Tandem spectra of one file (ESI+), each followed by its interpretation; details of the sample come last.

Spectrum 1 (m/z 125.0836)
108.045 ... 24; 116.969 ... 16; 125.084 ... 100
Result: Best ion formula, uncertain: C5H9N4+. A better scan would help confirm this. Eluted at 665 s.

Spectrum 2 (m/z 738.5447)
124.998 ... 6; 184.075 ... 100; 185.078 ... 9; 236.149 ... 4; 361.276 ... 10 [C23H37O3+]; 378.275 ... 4; 734.565 ... 16; 735.571 ... 31; 736.608 ... 20; 738.544 ... 14 [C42H77NO7P+ (precursor)]
Result: Best ion formula, uncertain: C42H77NO7P+. Eluted at 666 s.

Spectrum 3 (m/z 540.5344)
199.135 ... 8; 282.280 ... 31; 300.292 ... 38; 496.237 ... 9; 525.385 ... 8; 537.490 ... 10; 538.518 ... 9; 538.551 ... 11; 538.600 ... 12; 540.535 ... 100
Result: Best ion formula, uncertain: C34H70NO3+. A better scan would help confirm this. Eluted at 667 s.

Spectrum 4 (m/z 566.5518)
252.270 ... 18 [C17H34N+]; 264.270 ... 100 [C18H34N+]; 265.273 ... 24; 282.284 ... 32 [C18H36NO+]; 300.288 ... 13 [C18H38NO2+]; 425.401 ... 13 [C27H53O3+]; 548.544 ... 82 [C36H70NO2+]; 549.538 ... 25; 550.544 ... 10; 566.557 ... 18 [C36H72NO3+ (precursor)]
Result: Tentatively the lipid Cer 36:1;O2 (C36H71NO3, [M+H]+). Eluted at 670 s.

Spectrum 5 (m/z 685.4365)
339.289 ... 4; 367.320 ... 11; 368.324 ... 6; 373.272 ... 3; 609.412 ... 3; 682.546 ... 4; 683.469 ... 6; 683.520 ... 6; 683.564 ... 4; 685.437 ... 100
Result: Ion formula C42H63NaO4P+; adduct and structure open. Another ion of the same compound would help confirm this. Eluted at 679 s.

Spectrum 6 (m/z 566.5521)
252.273 ... 11 [C17H34N+]; 253.271 ... 4; 264.271 ... 100 [C18H34N+]; 265.274 ... 22; 282.278 ... 14 [C18H36NO+]; 283.285 ... 5; 530.535 ... 4 [C36H68NO+]; 548.543 ... 59 [C36H70NO2+]; 549.543 ... 22; 566.552 ... 9 [C36H72NO3+ (precursor)]
Result: Tentatively the lipid Cer 36:1;O2 (C36H71NO3, [M+H]+). Eluted at 679 s.

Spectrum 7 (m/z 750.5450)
146.983 ... 51 [C4H4O4P+]; 184.075 ... 100; 361.274 ... 54 [C23H37O3+]; 390.278 ... 20; 571.475 ... 24 [C37H63O4+]; 609.527 ... 16 [C41H69O3+]; 611.537 ... 27; 612.544 ... 22; 695.464 ... 21; 750.547 ... 62 [C43H77NO7P+ (precursor)]
Result: Best ion formula, uncertain: C43H77NO7P+. A better scan would help confirm this. Eluted at 680 s.

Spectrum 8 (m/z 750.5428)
146.984 ... 36 [C4H4O4P+]; 184.076 ... 100; 361.277 ... 30 [C23H37O3+]; 390.279 ... 22; 571.471 ... 18; 609.527 ... 16 [C41H69O3+]; 611.541 ... 30; 612.551 ... 14; 695.467 ... 18; 750.547 ... 58 [C43H77NO7P+ (precursor)]
Result: Best ion formula, uncertain: C43H77NO7P+. Class: Glycerophospholipids. Eluted at 681 s.

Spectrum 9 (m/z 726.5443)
184.076 ... 100; 361.278 ... 11 [C23H37O3+]; 363.291 ... 11 [C23H39O3+]; 364.267 ... 9; 585.525 ... 12 [C39H69O3+]; 587.540 ... 6; 685.439 ... 42; 686.440 ... 16; 724.531 ... 13; 726.546 ... 21 [C41H77NO7P+ (precursor)]
Result: Best ion formula, uncertain: C41H77NO7P+. A better scan would help confirm this. Eluted at 681 s.

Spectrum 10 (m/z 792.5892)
146.983 ... 8 [C4H4O4P+]; 184.075 ... 100; 185.077 ... 8; 651.537 ... 12; 652.538 ... 6; 730.490 ... 7; 788.561 ... 12; 789.561 ... 16; 790.569 ... 13; 792.592 ... 22 [C46H83NO7P+ (precursor)]
Result: Probably PC O-38:6, C46H82NO7P, as [M+H]+. Eluted at 681 s.

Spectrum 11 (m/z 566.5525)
252.270 ... 14 [C17H34N+]; 264.271 ... 100 [C18H34N+]; 265.274 ... 17; 282.282 ... 20 [C18H36NO+]; 283.286 ... 6; 530.531 ... 9 [C36H68NO+]; 548.541 ... 89 [C36H70NO2+]; 549.545 ... 25; 550.552 ... 6; 566.553 ... 16 [C36H72NO3+ (precursor)]
Result: Probably Cer 36:1;O2, C36H71NO3, as [M+H]+. Eluted at 682 s.

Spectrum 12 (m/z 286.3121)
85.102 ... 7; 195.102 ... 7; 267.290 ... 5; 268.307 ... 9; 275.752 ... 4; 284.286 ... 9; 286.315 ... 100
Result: Ion formula C18H40NO+; adduct and structure open. A better scan would help confirm this. Eluted at 682 s.

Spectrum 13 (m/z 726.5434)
184.075 ... 100; 361.276 ... 14 [C23H37O3+]; 364.264 ... 8; 585.526 ... 10 [C39H69O3+]; 586.526 ... 6; 587.533 ... 5; 685.438 ... 31; 686.437 ... 13; 724.530 ... 12; 726.544 ... 21 [C41H77NO7P+ (precursor)]
Result: Best ion formula, uncertain: C41H77NO7P+. A better scan would help confirm this. Eluted at 682 s.

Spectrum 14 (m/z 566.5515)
252.272 ... 11 [C17H34N+]; 264.271 ... 100 [C18H34N+]; 265.275 ... 14; 282.282 ... 21 [C18H36NO+]; 283.286 ... 5; 530.532 ... 5 [C36H68NO+]; 548.541 ... 68 [C36H70NO2+]; 549.544 ... 26; 550.548 ... 5; 566.551 ... 10 [C36H72NO3+ (precursor)]
Result: Probably Cer 36:1;O2, C36H71NO3, as [M+H]+. Eluted at 683 s.

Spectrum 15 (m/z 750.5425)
146.983 ... 32; 184.075 ... 100; 361.277 ... 40 [C23H37O3+]; 390.282 ... 13; 571.470 ... 22; 609.527 ... 14 [C41H69O3+]; 611.541 ... 32; 695.462 ... 22; 748.529 ... 13; 750.544 ... 44 [C43H77NO7P+ (precursor)]
Result: Best ion formula, uncertain: C43H77NO7P+. A better scan would help confirm this. Eluted at 683 s.

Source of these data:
Organism: Mus musculus
Instrument: maXis
Preparation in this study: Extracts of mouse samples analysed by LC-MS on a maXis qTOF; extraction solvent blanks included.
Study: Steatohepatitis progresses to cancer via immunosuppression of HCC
Keywords: HCC, NAFLD, NASH
